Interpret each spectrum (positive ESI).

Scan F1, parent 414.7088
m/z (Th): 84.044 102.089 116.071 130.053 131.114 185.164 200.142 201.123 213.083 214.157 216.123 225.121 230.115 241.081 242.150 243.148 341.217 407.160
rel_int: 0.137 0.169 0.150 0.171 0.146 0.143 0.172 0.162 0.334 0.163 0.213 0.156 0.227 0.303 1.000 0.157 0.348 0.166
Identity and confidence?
Fragments with one fitting formula: 116.071 C5H10NO2+. Observed at 3.1 min.

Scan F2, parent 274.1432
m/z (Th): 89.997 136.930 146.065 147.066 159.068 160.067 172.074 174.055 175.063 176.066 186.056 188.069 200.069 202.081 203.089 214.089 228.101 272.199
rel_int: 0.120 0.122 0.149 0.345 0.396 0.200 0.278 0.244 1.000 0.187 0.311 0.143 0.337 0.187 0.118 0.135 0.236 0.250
label: - - - - - - - [C10H8NO2+ (C6H12O lost)] - - [C11H8NO2+ (C5H12O lost)] - [C12H10NO2+ (C4H10O lost)] - - - [C14H14NO2+ (C2H6O lost)] -
What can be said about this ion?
Ion C16H20NO3+, likely [M+H]+ of C16H19NO3; structure open. Estimated probability 0.76. Observed at 6.6 min.
Chance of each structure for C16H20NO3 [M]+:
  Platydesminium, COc1c2c([n+](C)c3ccccc13)OC(C(C)(C)O)C2 13%
  COc1c2c([n+](C)c3ccccc13)OC(C)(C)C(O)C2 6%
  not listed 81%

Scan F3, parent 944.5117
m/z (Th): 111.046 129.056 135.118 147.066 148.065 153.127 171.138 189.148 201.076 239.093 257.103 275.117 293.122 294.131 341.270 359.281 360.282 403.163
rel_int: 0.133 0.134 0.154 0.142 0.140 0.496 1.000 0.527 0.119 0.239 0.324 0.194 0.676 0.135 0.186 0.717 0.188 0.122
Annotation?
Unknown. Observed at 7.0 min.

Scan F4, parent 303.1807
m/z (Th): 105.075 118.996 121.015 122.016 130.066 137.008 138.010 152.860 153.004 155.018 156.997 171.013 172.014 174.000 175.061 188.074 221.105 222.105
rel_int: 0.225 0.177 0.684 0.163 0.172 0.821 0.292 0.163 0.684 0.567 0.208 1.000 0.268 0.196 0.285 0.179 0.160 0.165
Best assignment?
Fragments with one fitting formula: 130.066 C9H8N+. Commonly read as 130.066 (indole methylene), though other structures fit. Observed at 7.3 min.

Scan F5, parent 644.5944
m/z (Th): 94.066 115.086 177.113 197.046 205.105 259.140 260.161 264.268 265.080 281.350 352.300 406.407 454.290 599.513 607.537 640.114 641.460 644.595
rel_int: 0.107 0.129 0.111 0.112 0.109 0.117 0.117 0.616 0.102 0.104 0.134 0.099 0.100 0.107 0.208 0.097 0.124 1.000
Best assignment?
Tentative composition C40H79NNaO3+. This ion alone may not settle the call. Observed at 9.0 min.

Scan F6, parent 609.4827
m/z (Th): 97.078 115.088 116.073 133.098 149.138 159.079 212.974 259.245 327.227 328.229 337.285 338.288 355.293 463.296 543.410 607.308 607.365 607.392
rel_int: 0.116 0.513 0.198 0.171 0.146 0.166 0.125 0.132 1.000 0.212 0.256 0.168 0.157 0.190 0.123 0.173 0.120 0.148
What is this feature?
Fragments with one fitting formula: 115.088 C5H11N2O+. Observed at 9.1 min.

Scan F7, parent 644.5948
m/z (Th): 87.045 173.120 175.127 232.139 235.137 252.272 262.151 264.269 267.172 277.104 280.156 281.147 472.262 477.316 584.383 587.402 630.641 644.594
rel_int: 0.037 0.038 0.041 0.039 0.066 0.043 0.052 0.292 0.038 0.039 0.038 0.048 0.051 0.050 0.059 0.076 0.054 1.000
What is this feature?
The ion is C40H79NNaO3+. This ion alone may not settle the call. Observed at 9.7 min.

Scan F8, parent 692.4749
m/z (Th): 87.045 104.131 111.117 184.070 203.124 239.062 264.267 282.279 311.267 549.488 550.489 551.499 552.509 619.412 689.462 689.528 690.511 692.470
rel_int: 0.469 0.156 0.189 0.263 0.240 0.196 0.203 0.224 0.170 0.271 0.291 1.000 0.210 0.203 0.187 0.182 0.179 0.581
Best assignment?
Fragments with one fitting formula: 111.117 C8H15+, 87.045 C4H7O2+. Observed at 10.0 min.

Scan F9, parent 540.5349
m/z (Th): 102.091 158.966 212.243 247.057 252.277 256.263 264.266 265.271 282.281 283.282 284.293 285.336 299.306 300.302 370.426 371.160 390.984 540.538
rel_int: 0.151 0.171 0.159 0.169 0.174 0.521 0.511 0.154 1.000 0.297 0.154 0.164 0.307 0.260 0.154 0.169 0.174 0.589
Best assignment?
Tentative composition C34H70NO3+. Some main peaks are unassigned, so the spectrum may be mixed. Observed at 11.2 min.

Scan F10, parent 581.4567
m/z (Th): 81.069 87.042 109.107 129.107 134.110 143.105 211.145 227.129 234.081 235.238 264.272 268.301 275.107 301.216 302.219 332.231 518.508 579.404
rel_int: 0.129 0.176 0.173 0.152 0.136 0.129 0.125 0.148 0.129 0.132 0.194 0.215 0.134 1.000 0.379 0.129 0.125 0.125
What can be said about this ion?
Tentative composition C36H62NaO4+. The call may need more than this one scan. Observed at 11.7 min.

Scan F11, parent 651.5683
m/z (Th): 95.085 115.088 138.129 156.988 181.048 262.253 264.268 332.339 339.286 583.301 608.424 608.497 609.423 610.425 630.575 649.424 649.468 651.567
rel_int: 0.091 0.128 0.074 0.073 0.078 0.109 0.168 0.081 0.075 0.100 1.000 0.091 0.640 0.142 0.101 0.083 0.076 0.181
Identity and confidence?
Fragments with one fitting formula: 138.129 C9H16N+, 115.088 C5H11N2O+. Observed at 11.8 min.

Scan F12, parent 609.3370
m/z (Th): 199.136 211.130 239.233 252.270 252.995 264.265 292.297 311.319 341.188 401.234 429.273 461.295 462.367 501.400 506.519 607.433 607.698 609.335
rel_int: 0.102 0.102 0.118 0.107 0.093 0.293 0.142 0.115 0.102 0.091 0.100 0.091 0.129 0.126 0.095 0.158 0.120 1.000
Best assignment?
Precursor loses C6H12O6 to 429.273. Observed at 12.4 min.

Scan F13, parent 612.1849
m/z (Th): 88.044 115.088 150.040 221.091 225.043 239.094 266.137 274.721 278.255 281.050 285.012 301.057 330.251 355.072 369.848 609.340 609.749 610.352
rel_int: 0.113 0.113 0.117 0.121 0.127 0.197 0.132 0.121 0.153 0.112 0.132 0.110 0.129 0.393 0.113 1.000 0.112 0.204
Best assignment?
Fragments with one fitting formula: 115.088 C5H11N2O+. Observed at 12.7 min.

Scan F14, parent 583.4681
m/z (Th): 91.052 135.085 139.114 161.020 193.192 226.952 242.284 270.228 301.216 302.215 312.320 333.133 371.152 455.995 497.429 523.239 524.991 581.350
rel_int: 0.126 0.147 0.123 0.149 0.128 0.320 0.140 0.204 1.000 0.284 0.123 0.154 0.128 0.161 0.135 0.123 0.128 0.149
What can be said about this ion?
Tentative composition C38H63O4+. This scan alone may not settle the call. Some main peaks are unassigned, so the spectrum may be mixed. Observed at 12.8 min.

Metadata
Source given for the study: Homo sapiens
Mass spectrometer: maXis
Preparation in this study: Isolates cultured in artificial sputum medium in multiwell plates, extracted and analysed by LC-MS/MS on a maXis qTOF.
Medium: artificial sputum medium
Material: culture
Study: CF Strains ASM Media
Repository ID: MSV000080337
